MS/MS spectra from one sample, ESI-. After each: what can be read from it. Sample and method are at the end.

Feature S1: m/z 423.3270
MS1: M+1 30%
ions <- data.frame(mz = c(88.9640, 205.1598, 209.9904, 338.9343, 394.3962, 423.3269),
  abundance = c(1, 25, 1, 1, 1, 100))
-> C29H43O2-; most likely C29H44O2 as [M-H]-. No structure assigned. Class: Benzene and substituted derivatives. (p = 0.84). Observed at 482 s. Collision energy 30.
Peaks:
- 205.1598 = C14H21O-
- 423.3269 = C29H43O2- precursor
Chance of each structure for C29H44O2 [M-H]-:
- CC(C)(C)c1cc(Cc2cc(C(C)(C)C)cc(C(C)(C)C)c2O)c(O)c(C(C)(C)C)c1, p=0.14
- Antioxidant 702, CC(C)(C)c1cc(Cc2cc(C(C)(C)C)c(O)c(C(C)(C)C)c2)cc(C(C)(C)C)c1O, p=0.07
- 2,6-dibutyl-4-[(2,6-dibutyl-4-hydroxyphenyl)methyl]phenol, CCCCc1cc(Cc2c(CCCC)cc(O)cc2CCCC)cc(CCCC)c1O, p=0.07
- CCCCCCCc1cc(C)cc(Cc2cc(C)cc(CCCCCCC)c2O)c1O, p=0.05
- other, p=0.67

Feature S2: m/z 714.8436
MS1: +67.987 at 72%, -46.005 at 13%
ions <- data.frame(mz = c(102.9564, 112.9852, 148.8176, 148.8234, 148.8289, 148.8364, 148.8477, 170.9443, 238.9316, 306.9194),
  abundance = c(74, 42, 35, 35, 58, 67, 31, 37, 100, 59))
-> Likely salt cluster ion: C10H10O20ClNa10-. (p = 0.76). Observed at 458 s. Collision energy 30.

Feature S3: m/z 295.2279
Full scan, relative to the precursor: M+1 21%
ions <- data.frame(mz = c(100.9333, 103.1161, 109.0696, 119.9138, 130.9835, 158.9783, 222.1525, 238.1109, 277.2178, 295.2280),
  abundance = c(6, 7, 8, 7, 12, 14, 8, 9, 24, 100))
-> Tentative composition C18H31O3-. Observed at 466 s. Collision energy 30.

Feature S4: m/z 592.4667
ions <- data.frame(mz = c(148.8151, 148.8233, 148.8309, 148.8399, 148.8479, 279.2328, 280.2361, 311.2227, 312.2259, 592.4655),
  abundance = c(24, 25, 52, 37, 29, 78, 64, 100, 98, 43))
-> Ion formula C36H63O6-; adduct and structure open. What was isolated is the M+1 isotope of that ion. Observed at 494 s. Collision energy 30.

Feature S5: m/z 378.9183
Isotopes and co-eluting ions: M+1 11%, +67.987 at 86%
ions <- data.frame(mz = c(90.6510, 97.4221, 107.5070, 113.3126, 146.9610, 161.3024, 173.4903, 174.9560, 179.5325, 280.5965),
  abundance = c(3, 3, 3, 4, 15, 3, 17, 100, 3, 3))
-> Reads as inorganic or metal-containing ion. A better scan would help confirm this. (p = 0.78). Observed at 476 s. Collision energy 30.

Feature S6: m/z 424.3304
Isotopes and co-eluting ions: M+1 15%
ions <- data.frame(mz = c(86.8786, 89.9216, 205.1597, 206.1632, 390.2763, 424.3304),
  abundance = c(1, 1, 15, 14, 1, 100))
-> C29H43O2-; most likely C29H44O2 as [M-H]-. No structure assigned. What was isolated is the M+1 isotope of that ion. (p = 0.83). Observed at 467 s. Collision energy 30.

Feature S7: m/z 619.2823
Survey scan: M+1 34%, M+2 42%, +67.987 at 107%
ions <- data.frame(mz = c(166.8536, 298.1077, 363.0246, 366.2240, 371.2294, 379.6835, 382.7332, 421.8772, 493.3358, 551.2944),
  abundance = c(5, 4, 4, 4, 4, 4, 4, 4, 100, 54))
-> Tentative formulas, best first: C30H49ClO9P- (57% of fragment height). Observed at 472 s. Collision energy 30.

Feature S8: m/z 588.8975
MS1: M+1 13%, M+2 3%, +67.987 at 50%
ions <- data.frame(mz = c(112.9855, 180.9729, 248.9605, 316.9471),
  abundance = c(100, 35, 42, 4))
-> Reads as inorganic or metal-containing ion. (p = 0.80). Observed at 457 s. Collision energy 30.

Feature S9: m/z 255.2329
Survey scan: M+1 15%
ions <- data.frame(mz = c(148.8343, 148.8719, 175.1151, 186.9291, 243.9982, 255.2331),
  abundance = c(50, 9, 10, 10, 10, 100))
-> Tentative composition C16H31O2-. A better scan would help confirm this. Observed at 463 s. Collision energy 30.

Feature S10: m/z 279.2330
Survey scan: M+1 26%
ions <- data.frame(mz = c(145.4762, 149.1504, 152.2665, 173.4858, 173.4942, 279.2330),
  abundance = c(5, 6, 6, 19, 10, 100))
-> Tentative composition C18H31O2-. A better scan would help confirm this. Observed at 469 s. Collision energy 30.

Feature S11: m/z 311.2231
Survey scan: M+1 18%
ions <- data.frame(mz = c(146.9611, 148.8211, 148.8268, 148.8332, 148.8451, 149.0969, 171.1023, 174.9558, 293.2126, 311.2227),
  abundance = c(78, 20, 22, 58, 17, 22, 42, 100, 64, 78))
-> Tentative composition C18H31O4-. Much of the strong signal is not assigned to this ion. Observed at 471 s. Collision energy 30.

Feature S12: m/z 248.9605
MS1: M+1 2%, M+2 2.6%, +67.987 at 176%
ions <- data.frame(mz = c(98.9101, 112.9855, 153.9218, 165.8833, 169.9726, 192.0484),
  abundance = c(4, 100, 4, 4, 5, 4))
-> Reads as inorganic or metal-containing ion. (p = 0.65). Observed at 472 s. Collision energy 30.

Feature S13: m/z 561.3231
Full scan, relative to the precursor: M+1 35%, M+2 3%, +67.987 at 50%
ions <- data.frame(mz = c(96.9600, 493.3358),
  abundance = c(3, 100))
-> Tentatively beta-Sitosteryl sulfate, CCC(CCC(C)C1CCC2C3CC=C4CC(OS(=O)(=O)O)CCC4(C)C3CCC12C)C(C)C or a related isomer (C29H50O4S, [M-H+HCOONa]-). This ion alone may not settle the call. (p = 0.62). Observed at 462 s. Collision energy 30.

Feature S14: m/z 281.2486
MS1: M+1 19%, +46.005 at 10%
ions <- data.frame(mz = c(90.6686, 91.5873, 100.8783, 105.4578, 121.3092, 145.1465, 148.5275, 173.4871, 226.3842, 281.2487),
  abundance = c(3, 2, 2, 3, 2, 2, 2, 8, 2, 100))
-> Tentative composition C18H33O2-. A better scan would help confirm this. Observed at 475 s. Collision energy 30.

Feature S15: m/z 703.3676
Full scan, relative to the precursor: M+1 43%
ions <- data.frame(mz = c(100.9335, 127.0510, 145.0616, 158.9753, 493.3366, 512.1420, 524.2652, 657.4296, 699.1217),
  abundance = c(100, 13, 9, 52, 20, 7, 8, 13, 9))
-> No annotation. Observed at 482 s. Collision energy 30.

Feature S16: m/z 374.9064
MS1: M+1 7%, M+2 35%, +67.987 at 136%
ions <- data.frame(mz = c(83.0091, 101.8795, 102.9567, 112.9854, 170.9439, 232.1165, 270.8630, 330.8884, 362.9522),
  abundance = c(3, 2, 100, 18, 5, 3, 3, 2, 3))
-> Likely salt cluster ion: C5H5O10ClNa5-. (p = 0.97). Observed at 458 s. Collision energy 30.

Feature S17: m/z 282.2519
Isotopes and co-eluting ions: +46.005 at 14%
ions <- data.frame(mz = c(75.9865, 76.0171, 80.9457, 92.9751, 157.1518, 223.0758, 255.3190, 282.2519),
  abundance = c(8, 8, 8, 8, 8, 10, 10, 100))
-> Tentative composition C18H33O2-. What was isolated is the M+1 isotope of that ion. Observed at 469 s. Collision energy 30.

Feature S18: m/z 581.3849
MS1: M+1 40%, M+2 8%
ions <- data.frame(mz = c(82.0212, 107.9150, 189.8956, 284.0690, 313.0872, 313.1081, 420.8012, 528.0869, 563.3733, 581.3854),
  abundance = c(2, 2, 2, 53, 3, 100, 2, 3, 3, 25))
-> Tentative formulas, best first: C36H53O6- (73% of fragment height). Top candidate: [M-H]- of C36H54O6. Observed at 465 s. Collision energy 30.

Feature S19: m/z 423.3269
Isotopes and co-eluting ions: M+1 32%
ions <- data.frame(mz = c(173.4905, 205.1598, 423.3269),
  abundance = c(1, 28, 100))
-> C29H43O2-; most likely C29H44O2 as [M-H]-. No structure assigned. A better scan would help confirm this. (p = 0.83). Observed at 475 s. Collision energy 30.
Peaks:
- 205.1598 = C14H21O-
- 423.3269 = C29H43O2- precursor
Chance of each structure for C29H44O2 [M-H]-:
- CC(C)(C)c1cc(Cc2cc(C(C)(C)C)cc(C(C)(C)C)c2O)c(O)c(C(C)(C)C)c1, p=0.12
- Antioxidant 702, CC(C)(C)c1cc(Cc2cc(C(C)(C)C)c(O)c(C(C)(C)C)c2)cc(C(C)(C)C)c1O, p=0.08
- 2,6-dibutyl-4-[(2,6-dibutyl-4-hydroxyphenyl)methyl]phenol, CCCCc1cc(Cc2c(CCCC)cc(O)cc2CCCC)cc(CCCC)c1O, p=0.06
- CCCCCCCc1cc(C)cc(Cc2cc(C)cc(CCCCCCC)c2O)c1O, p=0.05
- other, p=0.69

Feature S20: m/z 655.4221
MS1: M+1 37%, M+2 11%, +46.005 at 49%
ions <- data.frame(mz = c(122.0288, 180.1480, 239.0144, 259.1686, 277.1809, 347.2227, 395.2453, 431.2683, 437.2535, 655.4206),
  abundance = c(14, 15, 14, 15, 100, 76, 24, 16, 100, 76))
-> Tentatively CC(C)(C)c1cc(CCC(=O)OCC(CO)(CO)COC(=O)CCc2cc(C(C)(C)C)c(O)c(C(C)(C)C)c2)cc(C(C)(C)C)c1O or a related isomer (C39H60O8, [M-H]-). Class: Benzene and substituted derivatives. (p = 0.52). Observed at 479 s. Collision energy 30.
Peaks:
- 277.1809 = C17H25O3-
- 347.2227 = C21H31O4-
- 395.2453 = C22H35O6-
- 437.2535 = C24H37O7-
- 655.4206 = C39H59O8- precursor
Chance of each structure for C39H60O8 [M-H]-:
- CC(C)(C)c1cc(CCC(=O)OCC(CO)(CO)COC(=O)CCc2cc(C(C)(C)C)c(O)c(C(C)(C)C)c2)cc(C(C)(C)C)c1O, p=0.37
- other, p=0.63

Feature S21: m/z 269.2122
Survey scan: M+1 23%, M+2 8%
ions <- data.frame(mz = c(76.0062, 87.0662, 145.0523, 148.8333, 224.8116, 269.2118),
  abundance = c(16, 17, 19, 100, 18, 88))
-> Reads as inorganic or metal-containing ion. (p = 0.80). Observed at 459 s. Collision energy 30.

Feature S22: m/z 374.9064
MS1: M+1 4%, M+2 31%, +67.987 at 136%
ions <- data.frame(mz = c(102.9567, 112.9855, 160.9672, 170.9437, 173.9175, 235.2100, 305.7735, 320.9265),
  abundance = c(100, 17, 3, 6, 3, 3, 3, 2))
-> Likely salt cluster ion: C5H5O10ClNa5-. (p = 0.97). Observed at 494 s. Collision energy 30.

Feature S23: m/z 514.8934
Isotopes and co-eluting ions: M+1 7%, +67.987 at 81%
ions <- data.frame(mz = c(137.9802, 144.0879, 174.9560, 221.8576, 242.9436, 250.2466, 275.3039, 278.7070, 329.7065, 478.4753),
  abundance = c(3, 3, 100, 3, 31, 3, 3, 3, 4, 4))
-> Reads as inorganic or metal-containing ion. A better scan would help confirm this. (p = 0.78). Observed at 495 s. Collision energy 30.

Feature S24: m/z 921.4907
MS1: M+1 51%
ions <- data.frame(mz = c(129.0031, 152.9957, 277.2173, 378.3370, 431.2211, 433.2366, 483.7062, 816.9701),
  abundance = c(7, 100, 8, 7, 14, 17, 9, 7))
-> Tentatively CCC=CC=CC=CCCCCCCCCCC(=O)OCC(O)COP(=O)(O)OCC(O)COP(=O)(O)OCC(O)COC(=O)CCCCCCCCC=CC=CCCCCC or a related isomer (C45H80O15P2, [M-H]-). Class: Glycerophospholipids. (p = 0.52). Observed at 468 s. Collision energy 30.
Peaks:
- 152.9957 = C3H6O5P-
- 277.2173 = C18H29O2-
Chance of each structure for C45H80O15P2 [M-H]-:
- CCC=CC=CC=CCCCCCCCCCC(=O)OCC(O)COP(=O)(O)OCC(O)COP(=O)(O)OCC(O)COC(=O)CCCCCCCCC=CC=CCCCCC, p=0.42
- other, p=0.58

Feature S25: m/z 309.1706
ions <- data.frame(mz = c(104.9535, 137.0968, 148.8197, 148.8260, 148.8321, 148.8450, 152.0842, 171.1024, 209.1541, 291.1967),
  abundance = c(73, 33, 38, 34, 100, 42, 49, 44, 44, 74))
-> Tentative composition C17H25O5-. This spectrum alone may not be enough to confirm it. Much of the strong signal is not assigned to this ion. The spectrum may be mixed. Observed at 461 s. Collision energy 30.

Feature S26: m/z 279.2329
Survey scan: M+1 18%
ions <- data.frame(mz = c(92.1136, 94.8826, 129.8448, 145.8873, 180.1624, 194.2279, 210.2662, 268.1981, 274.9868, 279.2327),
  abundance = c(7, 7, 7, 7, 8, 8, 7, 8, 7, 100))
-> Tentative composition C18H31O2-. A better scan would help confirm this. Observed at 475 s. Collision energy 30.

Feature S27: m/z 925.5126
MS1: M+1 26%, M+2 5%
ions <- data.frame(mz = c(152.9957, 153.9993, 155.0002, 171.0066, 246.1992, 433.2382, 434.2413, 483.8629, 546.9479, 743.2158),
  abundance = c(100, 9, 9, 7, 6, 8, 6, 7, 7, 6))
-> [M-H]- of C45H82O15P2: DLCL 36:4, CCCCCC=CC=CCCCCCCCCC(=O)OCC(O)COP(=O)(O)OCC(O)COP(=O)(O)OCC(O)COC(=O)CCCCCCCCC=CC=CCCCCC, or an isomer much like it. Class: Glycerophospholipids. What was isolated is the M+2 isotope of that ion. (p = 0.92). Observed at 467 s. Collision energy 30.

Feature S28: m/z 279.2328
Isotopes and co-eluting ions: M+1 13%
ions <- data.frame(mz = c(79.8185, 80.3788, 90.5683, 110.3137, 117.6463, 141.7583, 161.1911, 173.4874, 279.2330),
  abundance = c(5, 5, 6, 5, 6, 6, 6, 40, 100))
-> Tentative composition C18H31O2-. A better scan would help confirm this. Observed at 463 s. Collision energy 30.

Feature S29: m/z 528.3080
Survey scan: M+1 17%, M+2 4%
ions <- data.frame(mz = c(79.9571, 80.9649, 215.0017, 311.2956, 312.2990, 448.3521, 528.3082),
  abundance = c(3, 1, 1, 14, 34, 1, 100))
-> Tentative composition C28H47O7S-. What was isolated is the M+1 isotope of that ion. Observed at 462 s. Collision energy 30.

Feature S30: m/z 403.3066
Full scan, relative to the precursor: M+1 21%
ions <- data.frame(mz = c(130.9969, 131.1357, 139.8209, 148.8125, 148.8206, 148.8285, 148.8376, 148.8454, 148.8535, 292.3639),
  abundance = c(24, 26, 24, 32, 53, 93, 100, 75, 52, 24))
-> Tentative composition C22H43O6-. A better scan would help confirm this. Much of the strong signal is not assigned to this ion. Observed at 476 s. Collision energy 30.

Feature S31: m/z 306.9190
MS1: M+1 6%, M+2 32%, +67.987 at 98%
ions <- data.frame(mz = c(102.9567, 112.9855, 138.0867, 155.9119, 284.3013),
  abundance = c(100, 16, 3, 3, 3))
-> Reads as inorganic or metal-containing ion. (p = 0.65). Observed at 458 s. Collision energy 30.

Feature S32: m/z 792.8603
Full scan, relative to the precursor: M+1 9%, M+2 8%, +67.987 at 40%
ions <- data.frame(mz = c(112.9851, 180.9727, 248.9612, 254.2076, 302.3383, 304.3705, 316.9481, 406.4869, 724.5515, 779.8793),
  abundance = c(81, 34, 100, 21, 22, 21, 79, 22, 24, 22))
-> Likely salt cluster ion: C12H8O20F6Na9-. (p = 0.64). Observed at 459 s. Collision energy 30.

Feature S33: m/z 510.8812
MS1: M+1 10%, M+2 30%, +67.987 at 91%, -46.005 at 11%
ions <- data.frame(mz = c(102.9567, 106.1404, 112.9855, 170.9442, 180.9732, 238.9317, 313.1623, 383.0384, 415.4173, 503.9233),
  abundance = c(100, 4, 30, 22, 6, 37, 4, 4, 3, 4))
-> Reads as inorganic or metal-containing ion. (p = 0.80). Observed at 458 s. Collision energy 30.

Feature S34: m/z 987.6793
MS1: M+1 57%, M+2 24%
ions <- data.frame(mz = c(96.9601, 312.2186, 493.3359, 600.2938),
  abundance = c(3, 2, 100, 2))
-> Tentative composition C58H99O8S2-. This ion alone may not settle the call. (p = 0.82). Observed at 465 s. Collision energy 30.

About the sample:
Source: Helicoverpa armigera
Mass spectrometer: Thermo Fusion Tribrid Orbitrap
Method: negative mode
Material: whole larvae
Treatment: artificial diet (control)
Medium: artificial diet
Time: late response (48 h)
Sample: sample source: Late
Dataset: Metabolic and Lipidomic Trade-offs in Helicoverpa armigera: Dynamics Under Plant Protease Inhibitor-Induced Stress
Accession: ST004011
